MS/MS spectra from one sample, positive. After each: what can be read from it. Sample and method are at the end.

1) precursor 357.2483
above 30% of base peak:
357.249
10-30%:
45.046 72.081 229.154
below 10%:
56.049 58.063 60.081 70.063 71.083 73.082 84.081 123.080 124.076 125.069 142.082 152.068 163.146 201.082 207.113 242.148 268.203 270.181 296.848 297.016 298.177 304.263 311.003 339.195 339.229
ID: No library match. Formula candidates: C17H33N4O4+ (68% of fragment height). Losses from the precursor: C3H9N to 298.177. Low-mass fragments fit 84.081 C5H10N+, 72.081 C4H10N+, 60.081 C3H10N+, 56.049 C3H6N+. RT 1702 s.

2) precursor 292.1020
above 30% of base peak:
84.044 [C4H6NO+] 85.028 [C4H5O2+] 97.029 [C5H5O2+] 102.055 [C4H8NO2+] 114.055 [C5H8NO2+] 127.038 [C6H7O3+] 130.049 [C5H8NO3+] 143.055 148.059 [C5H10NO4+] 160.062 161.068 180.064 [C9H10NO3+] 208.058 226.070 [C10H12NO5+ (CH6O3 lost)] 274.090 [C11H16NO7+ (H2O lost)]
10-30%:
43.055 [C3H7+] 67.017 [C4H3O+] 80.048 [C5H6N+] 87.032 98.032 99.042 113.070 126.052 134.056 142.045 162.019 192.066 [C10H10NO3+] 192.081 198.076 [C9H12NO4+ (C2H6O4 lost)] 211.097 228.089 246.092 292.101 [C11H18NO8+ (precursor)]
below 10%:
61.029 [C2H5O2+] 136.077 [C8H10NO+] 238.068
ID: Tentatively O=C(O)CCC(NCC(=O)C(O)C(O)C(O)CO)C(=O)O or a related isomer (C11H19NO9, [M+H-H2O]+). Class: Carboxylic acids and derivatives. (p = 0.51). RT 1706 s.
Structure candidates for C11H19NO9 [M+H-H2O]+, most likely first: O=C(O)CCC(NCC(=O)C(O)C(O)C(O)CO)C(=O)O (0.26) | other (0.74)

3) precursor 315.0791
above 30% of base peak:
315.078 [C10H16N2NaO8+ (precursor)]
10-30%:
182.040 257.074
below 10%:
45.045 81.070 [C6H9+] 100.073 104.050 [C7H6N+] 116.071 [C5H10NO2+] 134.046 [C4H8NO4+] 134.085 139.044 149.058 [C7H10NaO2+] 163.072 225.080 241.942 257.124 259.852 273.126 288.933
ID: [M+Na]+ of C10H16N2O8; best candidate, uncertain: EDTA, O=C(O)CN(CCN(CC(=O)O)CC(=O)O)CC(=O)O. (p = 0.67). RT 1698 s.
Structure candidates for C10H16N2O8 [M+Na]+, most likely first: EDTA, O=C(O)CN(CCN(CC(=O)O)CC(=O)O)CC(=O)O (0.67) | other (0.33)

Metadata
Organism or sample type: Homo sapiens
MS platform: 6545 Q-TOF LC/MS
Study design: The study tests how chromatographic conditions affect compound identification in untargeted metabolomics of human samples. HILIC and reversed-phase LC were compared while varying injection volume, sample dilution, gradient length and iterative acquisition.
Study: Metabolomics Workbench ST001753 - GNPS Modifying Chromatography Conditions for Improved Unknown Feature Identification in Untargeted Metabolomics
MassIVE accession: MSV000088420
